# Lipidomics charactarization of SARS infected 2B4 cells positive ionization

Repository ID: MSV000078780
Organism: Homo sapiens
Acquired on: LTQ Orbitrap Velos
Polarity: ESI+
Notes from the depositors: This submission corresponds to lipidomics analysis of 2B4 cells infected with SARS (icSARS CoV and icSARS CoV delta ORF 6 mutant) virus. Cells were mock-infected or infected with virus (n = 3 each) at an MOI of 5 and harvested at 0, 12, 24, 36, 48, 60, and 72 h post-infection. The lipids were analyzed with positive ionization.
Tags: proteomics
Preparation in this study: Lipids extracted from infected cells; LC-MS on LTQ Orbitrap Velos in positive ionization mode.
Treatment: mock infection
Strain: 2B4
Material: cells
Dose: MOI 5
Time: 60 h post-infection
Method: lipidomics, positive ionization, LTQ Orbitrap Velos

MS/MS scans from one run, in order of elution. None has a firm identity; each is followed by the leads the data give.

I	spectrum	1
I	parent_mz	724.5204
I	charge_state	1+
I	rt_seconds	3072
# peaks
364.250, 100.0
361.249, 28.9 <C26H33O+>
706.572, 17.7
681.522, 5.0
600.576, 2.7
583.520, 2.1
$$$$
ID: Tentative composition C41H75NO7P+. A better scan would help confirm this.

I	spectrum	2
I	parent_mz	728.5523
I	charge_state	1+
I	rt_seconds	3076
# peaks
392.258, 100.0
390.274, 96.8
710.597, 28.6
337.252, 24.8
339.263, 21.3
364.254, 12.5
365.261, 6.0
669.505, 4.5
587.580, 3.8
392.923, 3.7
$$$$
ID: Tentative composition C41H79NO7P+. A better scan would help confirm this.

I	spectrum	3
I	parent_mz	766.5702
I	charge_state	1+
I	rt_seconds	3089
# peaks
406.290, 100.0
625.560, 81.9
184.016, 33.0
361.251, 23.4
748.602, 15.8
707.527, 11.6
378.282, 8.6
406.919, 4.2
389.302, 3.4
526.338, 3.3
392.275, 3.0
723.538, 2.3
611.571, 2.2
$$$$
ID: Tentative composition C44H81NO7P+. A better scan would help confirm this.

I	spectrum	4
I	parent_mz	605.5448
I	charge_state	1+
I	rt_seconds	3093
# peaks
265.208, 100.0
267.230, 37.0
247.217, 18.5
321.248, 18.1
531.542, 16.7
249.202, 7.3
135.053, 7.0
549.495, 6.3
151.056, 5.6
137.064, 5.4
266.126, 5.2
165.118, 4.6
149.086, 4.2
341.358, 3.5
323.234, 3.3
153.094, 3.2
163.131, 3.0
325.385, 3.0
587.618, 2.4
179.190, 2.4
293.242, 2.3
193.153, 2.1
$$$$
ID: Tentative composition C39H73O4+. A better scan would help confirm this.

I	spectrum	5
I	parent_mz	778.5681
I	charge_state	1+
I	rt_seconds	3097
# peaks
392.265, 100.0
387.279, 40.8
420.297, 18.4
760.548, 18.3
637.557, 11.3
418.268, 4.9 <C21H41NO5P+>
393.245, 4.5
390.269, 4.5
359.226, 3.8
$$$$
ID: The ion is C45H81NO7P+. Class: Glycerophospholipids. A better scan would help confirm this.

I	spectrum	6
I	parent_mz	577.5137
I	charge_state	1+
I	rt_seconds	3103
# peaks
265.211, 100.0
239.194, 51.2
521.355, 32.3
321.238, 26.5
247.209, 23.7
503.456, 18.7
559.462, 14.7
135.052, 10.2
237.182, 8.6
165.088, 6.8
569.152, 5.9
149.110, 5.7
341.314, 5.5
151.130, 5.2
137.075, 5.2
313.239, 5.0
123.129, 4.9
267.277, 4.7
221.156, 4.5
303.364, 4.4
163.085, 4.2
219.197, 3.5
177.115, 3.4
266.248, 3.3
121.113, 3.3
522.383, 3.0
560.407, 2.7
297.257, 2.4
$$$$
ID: The ion is C37H69O4+. A better scan would help confirm this.

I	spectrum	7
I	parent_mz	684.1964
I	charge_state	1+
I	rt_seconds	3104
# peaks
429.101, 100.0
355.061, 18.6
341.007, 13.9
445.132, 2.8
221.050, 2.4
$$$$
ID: Likely siloxane background ion. A better scan would help confirm this.

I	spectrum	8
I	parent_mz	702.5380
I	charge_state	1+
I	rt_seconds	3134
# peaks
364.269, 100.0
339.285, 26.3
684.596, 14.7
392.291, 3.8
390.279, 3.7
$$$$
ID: Tentative composition C39H77NO7P+.

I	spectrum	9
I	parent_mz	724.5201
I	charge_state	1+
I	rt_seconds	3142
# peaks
364.246, 100.0 <C21H34NO4+>
361.233, 30.6
706.547, 15.9
681.482, 5.4 <C39H70O7P+ loss of C2H5N>
600.527, 3.3
365.145, 2.4
$$$$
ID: Tentative composition C41H75NO7P+. A better scan would help confirm this.

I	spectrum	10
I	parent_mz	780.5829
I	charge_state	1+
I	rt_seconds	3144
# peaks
392.303, 100.0
389.337, 39.2
762.644, 13.1
639.604, 5.1 <C44H79O2+ loss of CH4NO5P>
$$$$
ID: The ion is C45H83NO7P+. A better scan would help confirm this.

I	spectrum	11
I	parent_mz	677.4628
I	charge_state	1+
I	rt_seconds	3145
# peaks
565.340, 100.0 <C35H50O4P+ loss of C8H16>
509.277, 76.2 <C31H42O4P+ loss of C12H24>
383.137, 62.4 <C22H24O4P+>
439.200, 57.9 <C26H32O4P+>
327.076, 24.1 <C18H16O4P+>
453.215, 17.9 <C27H34O4P+>
184.072, 6.0
$$$$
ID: Tentative composition C43H66O4P+.

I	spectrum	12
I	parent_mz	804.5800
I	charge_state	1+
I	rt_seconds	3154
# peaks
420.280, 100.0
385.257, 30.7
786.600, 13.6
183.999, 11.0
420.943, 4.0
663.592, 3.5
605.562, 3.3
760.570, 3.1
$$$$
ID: The ion is C47H83NO7P+. A better scan would help confirm this.

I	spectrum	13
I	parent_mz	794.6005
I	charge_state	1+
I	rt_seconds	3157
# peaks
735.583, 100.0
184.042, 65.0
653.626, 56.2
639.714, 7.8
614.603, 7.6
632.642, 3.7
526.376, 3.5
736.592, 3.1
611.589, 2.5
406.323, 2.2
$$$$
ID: Tentative composition C46H85NO7P+. A better scan would help confirm this.

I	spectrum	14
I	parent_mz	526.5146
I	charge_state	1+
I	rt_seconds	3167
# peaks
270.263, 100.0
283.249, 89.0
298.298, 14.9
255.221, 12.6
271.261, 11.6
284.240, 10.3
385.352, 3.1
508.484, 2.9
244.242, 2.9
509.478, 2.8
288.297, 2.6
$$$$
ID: The ion is C33H68NO3+. A better scan would help confirm this.

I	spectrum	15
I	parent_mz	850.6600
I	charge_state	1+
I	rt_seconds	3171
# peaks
184.015, 100.0 <C7H7NO3P+>
184.968, 10.6
709.690, 8.2
651.583, 3.2
577.602, 2.1
$$$$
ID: A weak lead: PC 42:3, C50H94NO8P, [M+H-H2O]+. A better scan would help confirm this.

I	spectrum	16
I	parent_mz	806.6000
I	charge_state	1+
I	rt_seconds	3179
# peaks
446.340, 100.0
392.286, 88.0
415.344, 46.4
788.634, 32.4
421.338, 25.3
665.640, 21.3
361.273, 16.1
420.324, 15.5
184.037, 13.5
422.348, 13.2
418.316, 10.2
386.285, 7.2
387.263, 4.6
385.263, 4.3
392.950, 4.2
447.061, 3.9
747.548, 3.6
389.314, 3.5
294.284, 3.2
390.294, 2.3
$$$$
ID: Tentative composition C47H85NO7P+.

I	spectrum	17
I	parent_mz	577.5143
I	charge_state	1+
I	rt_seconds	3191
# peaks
265.213, 100.0 <C17H29O2+>
239.181, 53.3
321.256, 30.4
313.258, 25.3
247.203, 24.3 <C17H27O+>
503.515, 15.3 <C35H67O+ loss of C2H2O3>
135.058, 8.3
149.079, 7.2
151.076, 6.3
165.200, 6.1
137.057, 5.6
123.029, 5.5
521.539, 5.4
221.163, 5.3
163.163, 5.2
237.235, 4.2
559.521, 4.0
303.300, 3.8
568.966, 3.5
121.037, 3.3
293.288, 3.1
297.208, 3.0
191.180, 2.7
179.186, 2.4
341.306, 2.0
$$$$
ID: Tentative composition C37H69O4+.

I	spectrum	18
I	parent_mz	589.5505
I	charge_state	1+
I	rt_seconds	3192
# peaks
307.261, 100.0 <C20H35O2+>
571.578, 58.9
289.254, 13.4
589.558, 10.6 <C39H73O3+ precursor>
279.226, 9.3
572.484, 6.7
553.582, 6.4
265.217, 5.6
247.223, 3.9
134.990, 3.3
149.065, 2.3
305.317, 2.3
$$$$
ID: Ion C39H73O3+, likely [M+H]+ of C39H72O3; structure open. A better scan would help confirm this.

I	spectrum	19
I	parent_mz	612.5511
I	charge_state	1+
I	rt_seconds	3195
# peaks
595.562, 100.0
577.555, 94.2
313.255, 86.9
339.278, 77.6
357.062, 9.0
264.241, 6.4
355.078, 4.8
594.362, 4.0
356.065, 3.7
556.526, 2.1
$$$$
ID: Tentative composition C37H74NO5+.
